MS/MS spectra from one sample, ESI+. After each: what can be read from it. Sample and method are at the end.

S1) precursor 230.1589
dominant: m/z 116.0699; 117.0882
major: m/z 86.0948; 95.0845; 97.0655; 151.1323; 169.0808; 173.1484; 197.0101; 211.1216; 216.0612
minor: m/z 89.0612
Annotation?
Low-mass fragments fit 97.0655 C6H9O+. Retention time: 1.6 min.

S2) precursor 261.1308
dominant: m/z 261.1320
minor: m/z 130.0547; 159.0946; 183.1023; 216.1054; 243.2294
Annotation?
Tentative composition C10H22NaO6+. This ion alone may not settle the call. Retention time: 1.8 min.

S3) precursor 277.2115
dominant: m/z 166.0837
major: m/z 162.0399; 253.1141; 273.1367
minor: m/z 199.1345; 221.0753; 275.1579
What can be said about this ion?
Tentative composition C16H30NaO2+. This ion alone may not settle the call. Much of the strong signal is not assigned to this ion. Retention time: 1.9 min.

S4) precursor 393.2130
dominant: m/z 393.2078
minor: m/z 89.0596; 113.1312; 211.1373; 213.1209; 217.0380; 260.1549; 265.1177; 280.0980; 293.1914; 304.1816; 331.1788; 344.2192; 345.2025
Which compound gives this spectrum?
Low-mass fragments fit 113.1312 C8H17+, 89.0596 C4H9O2+. Retention time: 2.2 min.

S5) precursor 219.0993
dominant: m/z 219.1001 [precursor]
minor: m/z 81.0699 [C6H9+]; 123.1114; 174.0665; 189.0852; 201.0910 [C13H13O2+ loss of H2O]
trace: m/z 179.0300
What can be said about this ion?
Tentative composition C13H15O3+. This scan alone may not settle the call. Retention time: 2.7 min.
Chance of each structure for C13H16O4 [M+H-H2O]+: COc1cc(C2OCC3COCC32)ccc1O (0.17); COc1cc(C23COCC2COC3)ccc1O (0.05); CC(=O)c1ccc2c(c1)C(O)C(C(C)(C)O)O2 (0.05); not listed (0.73)

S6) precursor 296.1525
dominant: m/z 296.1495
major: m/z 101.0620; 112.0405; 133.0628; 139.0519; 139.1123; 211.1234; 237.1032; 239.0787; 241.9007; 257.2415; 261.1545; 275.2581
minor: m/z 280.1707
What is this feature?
Low-mass fragments fit 139.1123 C9H15O+. Retention time: 2.9 min.

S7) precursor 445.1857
dominant: m/z 445.1854 [precursor]
minor: m/z 111.0442 [C6H7O2+]; 133.0858 [C6H13O3+]; 164.0575; 176.1038; 191.0984; 209.1273; 231.1756 [C16H23O+]; 233.0770 [C11H14NaO4+]; 245.0646
trace: m/z 217.0540; 326.1413; 387.1153; 387.1655
Identity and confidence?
Tentative composition C22H30NaO8+. This scan alone may not settle the call. Retention time: 3.1 min.

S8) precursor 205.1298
dominant: m/z 205.1291 [precursor]
minor: m/z 178.1202 [C9H17NNaO+ loss of HCN]; 179.1178
trace: m/z 186.9592
Best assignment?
Tentative composition C10H18N2NaO+. This scan alone may not settle the call. Retention time: 3.3 min.

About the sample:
Species: Homo sapiens
Instrument: maXis
Preparation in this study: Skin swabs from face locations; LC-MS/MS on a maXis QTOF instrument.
Time: day 14, 4 hours after use
Material: facial skin swab
Treatment: Colgate facial cleanser
Data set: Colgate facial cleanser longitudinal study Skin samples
